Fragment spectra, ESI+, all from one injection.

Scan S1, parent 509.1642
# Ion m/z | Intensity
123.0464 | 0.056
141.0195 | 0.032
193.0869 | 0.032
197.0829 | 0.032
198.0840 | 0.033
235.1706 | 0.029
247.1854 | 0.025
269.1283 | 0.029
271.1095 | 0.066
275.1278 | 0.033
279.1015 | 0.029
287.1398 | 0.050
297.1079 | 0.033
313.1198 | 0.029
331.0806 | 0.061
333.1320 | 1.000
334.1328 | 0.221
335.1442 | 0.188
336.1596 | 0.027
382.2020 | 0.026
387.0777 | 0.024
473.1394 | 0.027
Ion formula probably C22H30NaO12+. This scan alone may not settle the call. Estimated probability 0.81. Eluted at 3.6 min.
Assigned peaks: m/z 333.1320 C16H22NaO6+; m/z 331.0806 C15H16NaO7+

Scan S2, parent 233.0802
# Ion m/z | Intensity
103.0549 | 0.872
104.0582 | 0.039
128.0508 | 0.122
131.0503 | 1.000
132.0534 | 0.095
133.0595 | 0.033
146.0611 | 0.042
C11H14NaO4+; most likely C11H14O4 as [M+Na]+. No structure assigned. Estimated probability 0.84. Eluted at 3.7 min.
Assigned peaks: m/z 131.0503 C9H7O+; m/z 103.0549 C8H7+
Ranked candidates for C11H14O4 [M+Na]+: Sinapyl alcohol, COc1cc(C=CCO)cc(OC)c1O, p=0.13; something else, p=0.87

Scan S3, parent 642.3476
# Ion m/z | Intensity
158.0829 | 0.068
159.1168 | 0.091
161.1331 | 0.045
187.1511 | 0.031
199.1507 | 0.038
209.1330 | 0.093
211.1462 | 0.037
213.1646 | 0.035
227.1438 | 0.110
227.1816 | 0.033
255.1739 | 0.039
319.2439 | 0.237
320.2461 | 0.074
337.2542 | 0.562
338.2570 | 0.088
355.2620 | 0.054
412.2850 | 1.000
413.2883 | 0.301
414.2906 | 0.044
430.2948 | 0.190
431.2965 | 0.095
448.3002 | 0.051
Tentatively CC(CCC(=O)NCC(=O)O)C1CCC2C3C(O)CC4CC(OC5OC(C(=O)O)C(O)C(O)C5O)CCC4(C)C3CC(O)C12C or a related isomer (C32H51NO12, [M+H]+). Estimated probability 0.52. Eluted at 3.8 min.
Assigned peaks: m/z 412.2850 C26H38NO3+; m/z 355.2620 C24H35O2+; m/z 337.2542 C24H33O+; m/z 319.2439 C24H31+; m/z 227.1438 C16H19O+; m/z 209.1330 C16H17+; m/z 161.1331 C12H17+; m/z 159.1168 C12H15+; m/z 158.0829 C7H12NO3+
Ranked candidates for C32H51NO12 [M+H]+: CC(CCC(=O)NCC(=O)O)C1CCC2C3C(O)CC4CC(OC5OC(C(=O)O)C(O)C(O)C5O)CCC4(C)C3CC(O)C12C, p=0.41; CC(CCC(=O)NCC(=O)O)C1CCC2C3C(O)CC4CC(O)CCC4(C)C3CC(OC3OC(C(=O)O)C(O)C(O)C3O)C12C (in silico), p=0.04; CC(CCC(=O)NCC(=O)O)C1CCC2C3CCC4CC(OC5OC(C(=O)O)C(O)C(O)C5O)CC(O)C4(C)C3CC(O)C12C, p=0.04; something else, p=0.51

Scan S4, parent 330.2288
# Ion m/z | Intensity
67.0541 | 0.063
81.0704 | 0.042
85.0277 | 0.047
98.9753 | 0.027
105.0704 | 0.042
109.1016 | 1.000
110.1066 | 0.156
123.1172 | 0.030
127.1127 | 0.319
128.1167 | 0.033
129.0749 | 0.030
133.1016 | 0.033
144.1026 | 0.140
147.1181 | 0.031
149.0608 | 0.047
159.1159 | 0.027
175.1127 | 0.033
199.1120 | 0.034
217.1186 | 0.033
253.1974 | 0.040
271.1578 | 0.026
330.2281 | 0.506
C17H32NO5+; most likely C17H31NO5 as [M+H]+. No structure assigned. Estimated probability 0.85. Eluted at 3.9 min.
Assigned peaks: m/z 330.2281 precursor; m/z 149.0608 C9H9O2+; m/z 144.1026 C7H14NO2+; m/z 127.1127 C8H15O+; m/z 109.1016 C8H13+; m/z 105.0704 C8H9+; m/z 85.0277 C4H5O2+; m/z 81.0704 C6H9+; m/z 67.0541 C5H7+

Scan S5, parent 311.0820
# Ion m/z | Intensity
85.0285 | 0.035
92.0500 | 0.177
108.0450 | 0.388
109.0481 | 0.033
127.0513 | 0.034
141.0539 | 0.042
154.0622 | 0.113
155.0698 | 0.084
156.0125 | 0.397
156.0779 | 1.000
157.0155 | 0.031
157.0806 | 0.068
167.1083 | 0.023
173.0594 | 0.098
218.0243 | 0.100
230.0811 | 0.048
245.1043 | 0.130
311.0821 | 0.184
Likely Sulfadimethoxine, COc1cc(NS(=O)(=O)c2ccc(N)cc2)nc(OC)n1 (C12H14N4O4S, [M+H]+). Estimated probability 0.79. Eluted at 3.9 min.
Assigned peaks: m/z 311.0821 precursor; m/z 245.1043 C12H13N4O2+ loss of H2O2S; m/z 218.0243 C6H8N3O4S+ (*S(=O)(=O)Nc1cc(OC)nc(OC)n1); m/z 156.0779 C6H10N3O2+ (*Nc1cc(OC)nc(OC)n1); m/z 156.0125 C6H6NO2S+ (*S(=O)(=O)c1ccc(N)cc1); m/z 154.0622 C6H8N3O2+ (*Nc1cc(OC)nc(OC)n1); m/z 108.0450 C6H6NO+; m/z 92.0500 C6H6N+ (*c1ccc(N)cc1)
Ranked candidates for C12H14N4O4S [M+H]+: Sulfadimethoxine, COc1cc(NS(=O)(=O)c2ccc(N)cc2)nc(OC)n1, p=0.79; sulphamoprine, COc1cc(OC)nc(NS(=O)(=O)c2ccc(N)cc2)n1, p=0.09; Sulfadoxine, COc1ncnc(NS(=O)(=O)c2ccc(N)cc2)c1OC, p=0.05; something else, p=0.07

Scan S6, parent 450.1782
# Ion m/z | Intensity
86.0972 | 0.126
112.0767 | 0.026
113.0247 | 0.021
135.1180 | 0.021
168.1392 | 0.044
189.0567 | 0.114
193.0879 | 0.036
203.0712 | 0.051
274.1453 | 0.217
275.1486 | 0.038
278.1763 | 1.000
C22H28NO9+; most likely C22H27NO9 as [M+H]+. No structure assigned. This scan alone may not settle the call. Estimated probability 0.90. Eluted at 3.9 min.
Assigned peaks: m/z 278.1763 C16H24NO3+; m/z 274.1453 C16H20NO3+; m/z 203.0712 C12H11O3+; m/z 189.0567 C11H9O3+; m/z 168.1392 C10H18NO+; m/z 86.0972 C5H12N+
Ranked candidates for C22H27NO9 [M+H]+: O=C(O)C1OC(Oc2cc(C=CC=CC(=O)N3CCCCC3)ccc2O)C(O)C(O)C1O, p=0.17; O=C(O)C1OC(Oc2ccc(C=CC=CC(=O)N3CCCCC3)cc2O)C(O)C(O)C1O (in silico), p=0.06; something else, p=0.77

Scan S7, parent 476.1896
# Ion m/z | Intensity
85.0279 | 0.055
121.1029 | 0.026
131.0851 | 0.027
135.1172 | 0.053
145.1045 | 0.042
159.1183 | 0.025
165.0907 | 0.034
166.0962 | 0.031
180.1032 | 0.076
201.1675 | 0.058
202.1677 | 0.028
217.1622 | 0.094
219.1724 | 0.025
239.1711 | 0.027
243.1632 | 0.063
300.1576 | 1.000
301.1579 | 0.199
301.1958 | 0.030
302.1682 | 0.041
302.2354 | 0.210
C22H31NNaO9+; most likely C22H31NO9 as [M+Na]+. No structure assigned. This ion alone may not settle the call. Estimated probability 0.79. Eluted at 3.9 min.
Assigned peaks: m/z 300.1576 C16H23NNaO3+; m/z 180.1032 C10H14NO2+; m/z 135.1172 C10H15+

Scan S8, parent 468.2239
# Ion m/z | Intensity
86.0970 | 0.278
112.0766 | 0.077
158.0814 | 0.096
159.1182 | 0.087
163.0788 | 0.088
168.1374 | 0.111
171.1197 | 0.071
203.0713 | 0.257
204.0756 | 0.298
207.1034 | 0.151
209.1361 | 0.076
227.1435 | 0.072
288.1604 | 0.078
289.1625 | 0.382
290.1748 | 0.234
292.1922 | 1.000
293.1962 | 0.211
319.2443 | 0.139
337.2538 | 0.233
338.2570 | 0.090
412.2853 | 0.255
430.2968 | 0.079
C23H34NO9+; most likely C23H33NO9 as [M+H]+. No structure assigned. Estimated probability 0.83. Eluted at 4.0 min.
Assigned peaks: m/z 292.1922 C17H26NO3+; m/z 290.1748 C17H24NO3+; m/z 289.1625 C21H21O+; m/z 288.1604 C17H22NO3+; m/z 227.1435 C16H19O+; m/z 207.1034 C12H15O3+; m/z 203.0713 C12H11O3+; m/z 159.1182 C12H15+; m/z 158.0814 C7H12NO3+; m/z 112.0766 C6H10NO+; m/z 86.0970 C5H12N+
Ranked candidates for C23H33NO9 [M+H]+: COc1cc(CCCCC(=O)N2CCCCC2)ccc1OC1OC(C(=O)O)C(O)C(O)C1O (in silico), p=0.21; something else, p=0.79

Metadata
Organism or sample type: Homo sapiens
Mass spectrometer: maXis
Study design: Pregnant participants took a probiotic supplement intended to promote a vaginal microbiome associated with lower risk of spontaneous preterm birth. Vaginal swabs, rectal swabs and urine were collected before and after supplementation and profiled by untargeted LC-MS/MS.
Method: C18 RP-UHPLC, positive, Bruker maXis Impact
Treatment: after probiotic supplement
Material: urine
Clinical group: pregnant
Data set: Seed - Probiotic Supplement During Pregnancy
